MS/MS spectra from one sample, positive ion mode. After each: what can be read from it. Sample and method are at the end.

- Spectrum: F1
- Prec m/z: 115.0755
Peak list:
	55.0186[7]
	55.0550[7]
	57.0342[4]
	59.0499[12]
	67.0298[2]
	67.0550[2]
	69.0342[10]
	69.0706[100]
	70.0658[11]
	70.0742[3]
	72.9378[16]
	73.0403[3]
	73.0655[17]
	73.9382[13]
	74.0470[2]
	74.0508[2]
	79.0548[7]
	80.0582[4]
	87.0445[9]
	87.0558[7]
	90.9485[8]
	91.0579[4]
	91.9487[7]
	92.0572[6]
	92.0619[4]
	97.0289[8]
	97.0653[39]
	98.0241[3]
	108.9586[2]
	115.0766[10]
Losses from the precursor: H2O to 97.0653, C2H2O to 73.0655, CH2O2 to 69.0706. Fragments with one fitting formula: 97.0653 C6H9O+, 87.0558 C3H7N2O+, 87.0445 C4H7O2+, 73.0655 C4H9O+, 70.0658 C4H8N+, 69.0706 C5H9+, 69.0342 C4H5O+, 59.0499 C3H7O+, 55.0550 C4H7+, 55.0186 C3H3O+. RT = 1.5 min

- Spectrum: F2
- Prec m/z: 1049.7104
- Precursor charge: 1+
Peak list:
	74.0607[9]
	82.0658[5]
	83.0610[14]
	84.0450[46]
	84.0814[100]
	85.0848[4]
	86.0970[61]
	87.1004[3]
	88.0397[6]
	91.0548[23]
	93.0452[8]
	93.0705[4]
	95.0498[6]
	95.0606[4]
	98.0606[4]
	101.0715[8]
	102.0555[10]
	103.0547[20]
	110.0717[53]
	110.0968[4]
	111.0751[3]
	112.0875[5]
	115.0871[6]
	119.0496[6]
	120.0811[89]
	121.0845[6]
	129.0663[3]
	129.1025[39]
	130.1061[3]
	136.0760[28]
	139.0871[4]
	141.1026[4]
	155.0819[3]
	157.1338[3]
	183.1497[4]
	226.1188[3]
Fragments with one fitting formula: 120.0811 C8H10N+, 115.0871 C5H11N2O+, 110.0717 C5H8N3+, 103.0547 C8H7+, 102.0555 C4H8NO2+, 101.0715 C4H9N2O+, 95.0498 C6H7O+, 93.0452 C5H5N2+, 91.0548 C7H7+, 88.0397 C3H6NO2+, 86.0970 C5H12N+, 84.0814 C5H10N+, 84.0450 C4H6NO+, 83.0610 C4H7N2+, 82.0658 C5H8N+, 74.0607 C3H8NO+. Commonly read as 120.0811 (phenylalanine immonium), 110.0717 (histidine immonium), 91.0548 (benzyl or tropylium), though other structures fit. RT = 2.5 min

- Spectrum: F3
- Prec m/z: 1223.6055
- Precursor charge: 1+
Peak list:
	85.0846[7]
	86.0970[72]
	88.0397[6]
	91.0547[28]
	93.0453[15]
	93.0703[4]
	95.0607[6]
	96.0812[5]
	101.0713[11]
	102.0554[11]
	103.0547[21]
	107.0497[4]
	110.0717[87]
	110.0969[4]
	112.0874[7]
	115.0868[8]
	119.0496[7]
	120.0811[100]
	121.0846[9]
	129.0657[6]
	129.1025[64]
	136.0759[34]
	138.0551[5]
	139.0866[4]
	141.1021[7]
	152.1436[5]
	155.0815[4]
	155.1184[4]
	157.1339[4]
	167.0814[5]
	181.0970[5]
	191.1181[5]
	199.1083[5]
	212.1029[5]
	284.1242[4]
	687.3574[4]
Fragments with one fitting formula: 129.0657 C5H9N2O2+, 120.0811 C8H10N+, 115.0868 C5H11N2O+, 112.0874 C5H10N3+, 110.0717 C5H8N3+, 103.0547 C8H7+, 102.0554 C4H8NO2+, 101.0713 C4H9N2O+, 96.0812 C6H10N+, 95.0607 C5H7N2+, 93.0453 C5H5N2+, 91.0547 C7H7+, 88.0397 C3H6NO2+, 86.0970 C5H12N+. Commonly read as 120.0811 (phenylalanine immonium), 110.0717 (histidine immonium), 91.0547 (benzyl or tropylium), though other structures fit. RT = 5.9 min

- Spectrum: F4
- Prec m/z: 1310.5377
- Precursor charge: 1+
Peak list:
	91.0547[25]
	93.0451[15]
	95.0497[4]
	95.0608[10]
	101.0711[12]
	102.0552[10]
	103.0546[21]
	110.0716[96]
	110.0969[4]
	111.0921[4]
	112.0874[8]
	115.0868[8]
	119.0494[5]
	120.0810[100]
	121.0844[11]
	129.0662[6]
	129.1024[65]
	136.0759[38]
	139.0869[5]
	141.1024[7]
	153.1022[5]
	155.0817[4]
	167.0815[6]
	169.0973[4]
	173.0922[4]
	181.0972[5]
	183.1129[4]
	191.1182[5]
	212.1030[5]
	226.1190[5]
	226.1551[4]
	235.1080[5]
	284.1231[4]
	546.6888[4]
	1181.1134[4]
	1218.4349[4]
Fragments with one fitting formula: 129.0662 C5H9N2O2+, 120.0810 C8H10N+, 115.0868 C5H11N2O+, 112.0874 C5H10N3+, 110.0716 C5H8N3+, 103.0546 C8H7+, 102.0552 C4H8NO2+, 101.0711 C4H9N2O+, 95.0608 C5H7N2+, 93.0451 C5H5N2+, 91.0547 C7H7+. Commonly read as 120.0810 (phenylalanine immonium), 110.0716 (histidine immonium), 91.0547 (benzyl or tropylium), though other structures fit. RT = 6.0 min

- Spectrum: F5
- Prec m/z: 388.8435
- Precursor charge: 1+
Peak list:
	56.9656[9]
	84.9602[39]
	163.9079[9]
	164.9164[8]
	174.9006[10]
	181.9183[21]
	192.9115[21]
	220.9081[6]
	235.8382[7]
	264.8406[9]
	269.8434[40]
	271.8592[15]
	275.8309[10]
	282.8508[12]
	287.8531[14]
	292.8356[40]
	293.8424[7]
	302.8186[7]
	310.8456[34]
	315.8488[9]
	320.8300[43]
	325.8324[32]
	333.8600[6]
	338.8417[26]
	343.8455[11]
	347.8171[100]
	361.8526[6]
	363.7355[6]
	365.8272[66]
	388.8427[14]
Likely inorganic or metal-containing ion. RT = 6.2 min

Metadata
Acquired on: Q Exactive Plus
Study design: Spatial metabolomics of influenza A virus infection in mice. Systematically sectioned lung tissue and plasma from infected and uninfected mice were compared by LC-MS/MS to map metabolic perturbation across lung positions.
Sample metadata: run type: pooled QC; method: C8 reverse phase, positive polarity, ddMS2, Q Exactive Plus
Project: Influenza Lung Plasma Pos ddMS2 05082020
